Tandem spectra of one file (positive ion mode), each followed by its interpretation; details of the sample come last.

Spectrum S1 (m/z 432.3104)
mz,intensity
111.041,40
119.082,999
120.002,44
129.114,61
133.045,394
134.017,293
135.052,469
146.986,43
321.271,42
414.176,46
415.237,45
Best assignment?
Tentative composition C26H42NO4+. This scan alone may not settle the call. Much of the strong signal is not assigned to this ion. Retention time: 677 s.

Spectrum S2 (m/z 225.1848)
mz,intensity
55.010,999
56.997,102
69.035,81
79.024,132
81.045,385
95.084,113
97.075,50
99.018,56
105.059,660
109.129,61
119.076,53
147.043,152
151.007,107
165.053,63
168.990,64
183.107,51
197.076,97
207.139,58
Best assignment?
No confident formula. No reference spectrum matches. Retention time: 667 s.

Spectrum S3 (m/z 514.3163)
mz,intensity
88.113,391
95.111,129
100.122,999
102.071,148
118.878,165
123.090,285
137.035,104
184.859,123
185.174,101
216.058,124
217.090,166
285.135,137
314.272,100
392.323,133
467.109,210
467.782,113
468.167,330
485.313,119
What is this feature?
Tentative composition C30H44NO6+. This scan alone may not settle the call. Much of the strong signal is not assigned to this ion. Retention time: 674 s.

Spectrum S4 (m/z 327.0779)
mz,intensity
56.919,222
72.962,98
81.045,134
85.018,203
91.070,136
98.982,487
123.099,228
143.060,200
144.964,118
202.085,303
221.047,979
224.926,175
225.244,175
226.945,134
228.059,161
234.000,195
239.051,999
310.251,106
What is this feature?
No confident formula. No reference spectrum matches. Retention time: 678 s.

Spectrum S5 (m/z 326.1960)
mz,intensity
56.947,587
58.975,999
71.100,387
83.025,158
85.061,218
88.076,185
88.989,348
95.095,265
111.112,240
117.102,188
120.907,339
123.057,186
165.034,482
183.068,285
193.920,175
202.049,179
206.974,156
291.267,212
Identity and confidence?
No confident formula. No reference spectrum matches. Retention time: 670 s.

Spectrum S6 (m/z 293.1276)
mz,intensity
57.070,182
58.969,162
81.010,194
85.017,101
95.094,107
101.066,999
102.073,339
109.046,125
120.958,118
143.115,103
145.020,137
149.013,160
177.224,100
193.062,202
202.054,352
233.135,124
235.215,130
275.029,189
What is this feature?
No confident formula. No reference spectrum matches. Retention time: 661 s.

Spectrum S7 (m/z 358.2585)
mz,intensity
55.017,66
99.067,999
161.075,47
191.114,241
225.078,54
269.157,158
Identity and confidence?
Ranked ion formulas (unconfirmed): C19H36NO5+ (51% of fragment height). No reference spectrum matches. Retention time: 680 s.

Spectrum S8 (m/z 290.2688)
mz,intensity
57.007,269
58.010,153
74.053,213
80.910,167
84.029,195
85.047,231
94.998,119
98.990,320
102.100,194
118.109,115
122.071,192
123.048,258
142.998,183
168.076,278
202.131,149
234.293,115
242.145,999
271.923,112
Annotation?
Tentative composition C16H36NO3+. Retention time: 674 s.

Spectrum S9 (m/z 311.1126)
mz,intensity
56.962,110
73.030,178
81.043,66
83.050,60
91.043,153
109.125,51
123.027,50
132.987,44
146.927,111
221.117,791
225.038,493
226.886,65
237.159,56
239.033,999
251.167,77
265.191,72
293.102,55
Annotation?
Tentative composition C15H19O7+. Retention time: 665 s.

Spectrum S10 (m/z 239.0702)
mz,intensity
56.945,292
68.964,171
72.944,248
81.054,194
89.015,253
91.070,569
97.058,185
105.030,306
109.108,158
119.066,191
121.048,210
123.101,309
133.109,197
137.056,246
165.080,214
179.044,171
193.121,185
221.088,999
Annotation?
No confident formula. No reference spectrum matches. Retention time: 680 s.

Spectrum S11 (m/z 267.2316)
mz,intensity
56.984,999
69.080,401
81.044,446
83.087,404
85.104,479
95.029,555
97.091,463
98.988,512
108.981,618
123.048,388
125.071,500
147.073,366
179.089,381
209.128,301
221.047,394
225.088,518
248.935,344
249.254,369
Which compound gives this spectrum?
No confident formula. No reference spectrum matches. Retention time: 679 s.

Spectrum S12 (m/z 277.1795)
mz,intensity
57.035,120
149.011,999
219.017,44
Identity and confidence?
Tentative composition C17H25O3+. Another ion of the same compound would help confirm this. Much of the strong signal is not assigned to this ion. Retention time: 670 s.

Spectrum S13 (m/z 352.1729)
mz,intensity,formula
54.962,45,
81.079,46,
99.023,999,
101.052,72,
102.089,106,
123.152,115,
132.907,43,
155.017,44,
173.151,77,
184.133,84,C10H18NO2+
194.119,50,
202.067,112,C6H13NNaO5+
203.146,62,
212.037,401,
285.033,124,
302.016,53,
334.176,52,
335.212,76,
What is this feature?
[M+Na]+ of C16H27NO6; best candidate, uncertain: Gabapentin enacarbil, CC(OC(=O)NCC1(CC(=O)O)CCCCC1)OC(=O)C(C)C. Likely class: Carboxylic acids and derivatives. (p = 0.62). Retention time: 666 s.
Candidates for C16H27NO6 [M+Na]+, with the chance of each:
Gabapentin enacarbil, CC(OC(=O)NCC1(CC(=O)O)CCCCC1)OC(=O)C(C)C 62%
none of these 38%

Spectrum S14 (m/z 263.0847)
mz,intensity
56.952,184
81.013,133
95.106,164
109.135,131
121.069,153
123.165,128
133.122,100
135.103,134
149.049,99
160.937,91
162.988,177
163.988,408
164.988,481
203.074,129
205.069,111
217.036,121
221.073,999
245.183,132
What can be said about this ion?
Tentative composition C13H15N2O2S+. Retention time: 678 s.

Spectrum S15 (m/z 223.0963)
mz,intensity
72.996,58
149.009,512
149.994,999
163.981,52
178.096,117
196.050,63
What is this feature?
Tentative composition C12H15O4+. Retention time: 673 s.

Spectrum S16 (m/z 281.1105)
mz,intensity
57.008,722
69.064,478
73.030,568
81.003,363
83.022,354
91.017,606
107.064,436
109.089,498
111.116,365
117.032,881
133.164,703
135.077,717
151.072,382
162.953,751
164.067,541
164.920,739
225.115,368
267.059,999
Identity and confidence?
No confident formula. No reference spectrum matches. Retention time: 678 s.

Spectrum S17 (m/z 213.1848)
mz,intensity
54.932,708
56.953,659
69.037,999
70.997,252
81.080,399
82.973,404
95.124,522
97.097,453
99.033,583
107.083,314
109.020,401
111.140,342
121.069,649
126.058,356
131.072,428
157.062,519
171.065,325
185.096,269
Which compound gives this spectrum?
No confident formula. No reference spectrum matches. Retention time: 678 s.

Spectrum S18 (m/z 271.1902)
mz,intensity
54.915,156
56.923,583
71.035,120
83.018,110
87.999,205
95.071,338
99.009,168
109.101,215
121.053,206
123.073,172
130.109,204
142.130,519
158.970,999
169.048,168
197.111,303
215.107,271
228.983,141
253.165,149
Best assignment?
No confident formula. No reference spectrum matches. Retention time: 681 s.

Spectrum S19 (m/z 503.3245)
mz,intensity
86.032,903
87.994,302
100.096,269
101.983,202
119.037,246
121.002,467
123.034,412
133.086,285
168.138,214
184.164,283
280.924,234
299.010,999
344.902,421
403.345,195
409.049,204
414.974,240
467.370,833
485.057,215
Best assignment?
No confident formula. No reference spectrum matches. Retention time: 670 s.

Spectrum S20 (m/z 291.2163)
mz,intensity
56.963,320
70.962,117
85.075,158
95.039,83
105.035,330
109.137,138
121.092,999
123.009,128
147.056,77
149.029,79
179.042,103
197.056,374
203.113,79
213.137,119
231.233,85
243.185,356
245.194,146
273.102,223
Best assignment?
No confident formula. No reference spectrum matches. Retention time: 679 s.

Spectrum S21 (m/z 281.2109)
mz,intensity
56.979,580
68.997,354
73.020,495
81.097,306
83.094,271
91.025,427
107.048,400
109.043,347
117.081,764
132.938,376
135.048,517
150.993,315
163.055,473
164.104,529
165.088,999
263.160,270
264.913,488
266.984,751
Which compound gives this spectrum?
Tentative composition C17H29O3+. This spectrum alone may not be enough to confirm it. Retention time: 675 s.

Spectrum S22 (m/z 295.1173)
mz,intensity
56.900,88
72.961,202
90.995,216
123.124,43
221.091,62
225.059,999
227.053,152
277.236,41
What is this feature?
Reads as siloxane background ion. This scan alone may not settle the call. (p = 0.93). Retention time: 679 s.

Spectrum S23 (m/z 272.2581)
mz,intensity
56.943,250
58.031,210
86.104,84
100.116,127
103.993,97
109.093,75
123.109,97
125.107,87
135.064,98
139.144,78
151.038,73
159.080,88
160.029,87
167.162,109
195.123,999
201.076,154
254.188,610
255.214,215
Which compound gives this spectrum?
Tentative composition C16H34NO2+. Much of the strong signal is not assigned to this ion. Retention time: 679 s.

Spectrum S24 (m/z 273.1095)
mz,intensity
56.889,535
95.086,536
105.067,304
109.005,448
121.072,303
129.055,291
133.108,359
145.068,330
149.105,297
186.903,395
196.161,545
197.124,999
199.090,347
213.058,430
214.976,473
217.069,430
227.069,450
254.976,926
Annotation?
No confident formula. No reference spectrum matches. Retention time: 670 s.

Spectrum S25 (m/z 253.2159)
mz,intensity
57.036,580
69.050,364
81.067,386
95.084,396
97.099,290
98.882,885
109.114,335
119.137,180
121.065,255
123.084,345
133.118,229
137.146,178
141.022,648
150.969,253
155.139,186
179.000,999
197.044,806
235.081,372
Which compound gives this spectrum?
No confident formula. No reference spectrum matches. Retention time: 674 s.

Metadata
Organism: Homo sapiens
MS platform: Orbitrap Eclipse
Method: MS/MS in quadrupole linear ion trap
Material: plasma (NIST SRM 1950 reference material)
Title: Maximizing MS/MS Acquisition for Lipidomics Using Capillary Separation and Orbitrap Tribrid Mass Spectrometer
